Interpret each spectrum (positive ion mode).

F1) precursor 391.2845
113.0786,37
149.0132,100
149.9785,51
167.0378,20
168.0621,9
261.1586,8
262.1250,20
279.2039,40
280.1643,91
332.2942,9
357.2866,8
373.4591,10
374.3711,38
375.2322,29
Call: Tentative composition C24H39O4+. Much of the strong signal is not assigned to this ion. RT 26.1 min.

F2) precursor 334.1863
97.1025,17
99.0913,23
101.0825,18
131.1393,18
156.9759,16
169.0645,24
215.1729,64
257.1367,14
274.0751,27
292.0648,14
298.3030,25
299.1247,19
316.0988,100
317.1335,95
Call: Small ions: 101.0825 C3H9N4+, 99.0913 C5H11N2+. RT 25.0 min.

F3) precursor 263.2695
104.9923,4
132.1385,100 C7H18NO+
146.1544,2
Call: Tentative composition C14H35N2O2+. Confidence 0.74. RT 23.1 min.

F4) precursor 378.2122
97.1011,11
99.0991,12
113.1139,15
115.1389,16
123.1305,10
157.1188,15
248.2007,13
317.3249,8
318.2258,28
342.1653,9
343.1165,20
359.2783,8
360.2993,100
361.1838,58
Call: Tentative composition C17H32NO8+. This scan alone may not settle the call. RT 25.1 min.

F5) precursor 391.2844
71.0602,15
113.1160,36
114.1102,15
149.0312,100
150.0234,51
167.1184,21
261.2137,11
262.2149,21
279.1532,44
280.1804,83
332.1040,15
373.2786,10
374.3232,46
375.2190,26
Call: Tentative composition C24H39O4+. Much of the strong signal is not assigned to this ion. RT 24.1 min.

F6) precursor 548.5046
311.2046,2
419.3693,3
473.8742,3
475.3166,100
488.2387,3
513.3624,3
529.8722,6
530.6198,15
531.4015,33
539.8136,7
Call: The ion is C35H66NO3+. This scan alone may not settle the call. Much of the strong signal is not assigned to this ion. RT 23.5 min.

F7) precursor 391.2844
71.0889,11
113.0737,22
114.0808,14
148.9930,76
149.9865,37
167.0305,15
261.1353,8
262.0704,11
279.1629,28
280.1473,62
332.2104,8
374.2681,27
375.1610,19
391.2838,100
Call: Tentative composition C24H39O4+. This scan alone may not settle the call. Much of the strong signal is not assigned to this ion. RT 25.1 min.

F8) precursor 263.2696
104.9921,2
132.1385,100 C7H18NO+
146.1542,3
Call: Tentative composition C14H35N2O2+. Confidence 0.74. RT 24.9 min.

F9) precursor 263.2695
104.9923,3
132.1385,100 C7H18NO+
Call: Tentative composition C14H35N2O2+. Confidence 0.74. RT 24.0 min.

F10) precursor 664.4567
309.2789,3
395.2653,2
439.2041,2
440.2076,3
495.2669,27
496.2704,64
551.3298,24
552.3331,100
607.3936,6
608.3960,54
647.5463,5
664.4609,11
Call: Tentative composition C42H64O4P+. The selected precursor is its M+1 isotope peak. RT 23.2 min.

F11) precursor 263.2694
132.1385,100 C7H18NO+
Call: Tentative composition C14H35N2O2+. Confidence 0.74. RT 26.1 min.

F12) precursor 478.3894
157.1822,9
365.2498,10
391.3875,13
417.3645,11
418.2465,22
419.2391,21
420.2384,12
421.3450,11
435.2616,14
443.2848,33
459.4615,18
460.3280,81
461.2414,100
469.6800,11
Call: The ion is C29H52NO4+. This scan alone may not settle the call. RT 25.0 min.

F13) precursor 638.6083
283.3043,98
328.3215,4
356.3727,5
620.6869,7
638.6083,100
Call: Tentative composition C40H80NO4+. RT 23.4 min.

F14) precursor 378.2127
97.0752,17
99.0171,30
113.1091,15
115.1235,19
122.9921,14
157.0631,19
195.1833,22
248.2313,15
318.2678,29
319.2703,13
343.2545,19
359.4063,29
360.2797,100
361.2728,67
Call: Tentative composition C17H32NO8+. This scan alone may not settle the call. RT 23.2 min.

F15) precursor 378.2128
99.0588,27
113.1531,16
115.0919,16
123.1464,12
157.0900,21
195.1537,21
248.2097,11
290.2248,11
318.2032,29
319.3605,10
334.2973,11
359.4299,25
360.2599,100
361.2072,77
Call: Tentative composition C17H32NO8+. This scan alone may not settle the call. RT 23.6 min.

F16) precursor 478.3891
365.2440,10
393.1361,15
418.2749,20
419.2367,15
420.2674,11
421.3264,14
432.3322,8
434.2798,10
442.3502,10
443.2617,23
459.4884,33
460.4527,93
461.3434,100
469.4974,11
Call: Tentative composition C29H52NO4+. This scan alone may not settle the call. RT 25.9 min.

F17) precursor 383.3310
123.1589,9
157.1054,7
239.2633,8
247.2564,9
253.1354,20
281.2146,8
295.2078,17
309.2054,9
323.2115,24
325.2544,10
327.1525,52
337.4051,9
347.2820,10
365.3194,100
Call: C27H43O+; most likely C27H42O as [M+H]+. No structure assigned. RT 23.2 min.

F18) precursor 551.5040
95.0855,32 C7H11+
97.1012,10 C7H13+
109.1013,24 C8H13+
111.1169,5 C8H15+
123.1171,15 C9H15+
137.1329,7 C10H17+
151.1485,4 C11H19+
221.2275,4 C16H29+
239.2377,20 C16H31O+
439.2049,9
495.2668,18
551.5057,100 C35H67O4+ (precursor)
Call: The ion is C35H67O4+. Class: Glycerolipids. Confidence 1.00. RT 23.3 min.

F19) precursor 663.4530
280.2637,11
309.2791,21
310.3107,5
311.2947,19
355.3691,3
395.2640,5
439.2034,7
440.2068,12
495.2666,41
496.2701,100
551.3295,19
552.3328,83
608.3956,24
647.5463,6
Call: Likely Tris(2,4-di-tert-butylphenyl)phosphate, CC(C)(C)c1ccc(OP(=O)(Oc2ccc(C(C)(C)C)cc2C(C)(C)C)Oc2ccc(C(C)(C)C)cc2C(C)(C)C)c(C(C)(C)C)c1 (C42H63O4P, [M+H]+). RT 24.2 min.

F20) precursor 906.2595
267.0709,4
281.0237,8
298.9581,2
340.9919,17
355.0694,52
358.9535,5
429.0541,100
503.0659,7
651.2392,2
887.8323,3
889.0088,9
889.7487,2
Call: Likely siloxane background ion. This scan alone may not settle the call. Confidence 0.93. RT 24.2 min.

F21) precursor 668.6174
283.2640,97 C18H35O2+
311.2952,100 C20H39O2+
312.2988,2
650.6468,4
668.6201,79 C41H82NO5+ (precursor)
Call: Tentative composition C41H82NO5+. RT 24.6 min.

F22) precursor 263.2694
104.9922,3
132.1385,100 C7H18NO+
146.1543,2
Call: Tentative composition C14H35N2O2+. Confidence 0.74. RT 24.5 min.

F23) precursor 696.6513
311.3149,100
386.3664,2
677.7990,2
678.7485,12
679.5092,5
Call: Tentative composition C43H86NO5+. Much of the strong signal is not assigned to this ion. RT 25.4 min.

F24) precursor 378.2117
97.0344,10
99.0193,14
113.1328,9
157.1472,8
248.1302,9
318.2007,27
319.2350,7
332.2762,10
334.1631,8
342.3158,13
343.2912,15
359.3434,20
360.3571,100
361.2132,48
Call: Small ions: 113.1328 C8H17+, 99.0193 C3H3N2O2+. RT 25.4 min.

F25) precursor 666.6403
283.2639,2
311.2951,100 C20H39O2+
312.2986,10
666.6411,63 C42H84NO4+ (precursor)
Call: Tentative composition C42H84NO4+. Confidence 0.64. RT 24.9 min.
Ranked candidates for C42H84NO4 [M]+: 30% dimethylbis[2-(octadecanoyloxy)ethyl]azanium, CCCCCCCCCCCCCCCCCC(=O)OCC[N+](C)(C)CCOC(=O)CCCCCCCCCCCCCCCCC | 70% none of these

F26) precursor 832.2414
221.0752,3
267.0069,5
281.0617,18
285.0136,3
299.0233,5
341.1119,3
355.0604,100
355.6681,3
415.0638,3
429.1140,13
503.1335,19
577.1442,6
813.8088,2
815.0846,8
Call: Likely siloxane background ion. This scan alone may not settle the call. Confidence 0.93. RT 23.6 min.

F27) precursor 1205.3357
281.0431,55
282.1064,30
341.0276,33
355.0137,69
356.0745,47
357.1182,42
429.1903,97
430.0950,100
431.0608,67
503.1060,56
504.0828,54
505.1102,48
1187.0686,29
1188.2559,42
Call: Likely siloxane background ion. This scan alone may not settle the call. Confidence 0.93. RT 25.9 min.

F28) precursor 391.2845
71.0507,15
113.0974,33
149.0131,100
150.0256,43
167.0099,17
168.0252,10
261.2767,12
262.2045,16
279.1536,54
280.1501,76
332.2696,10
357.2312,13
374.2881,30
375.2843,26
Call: Tentative composition C24H39O4+. Much of the strong signal is not assigned to this ion. RT 24.5 min.

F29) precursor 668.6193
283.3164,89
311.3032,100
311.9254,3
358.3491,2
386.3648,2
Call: Tentative composition C41H82NO5+. Much of the strong signal is not assigned to this ion. RT 23.4 min.

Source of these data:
Mass spectrometer: LTQ Velos ETD
Method: LC-MS/MS lipidomics positive mode
Run type: blank
Dataset: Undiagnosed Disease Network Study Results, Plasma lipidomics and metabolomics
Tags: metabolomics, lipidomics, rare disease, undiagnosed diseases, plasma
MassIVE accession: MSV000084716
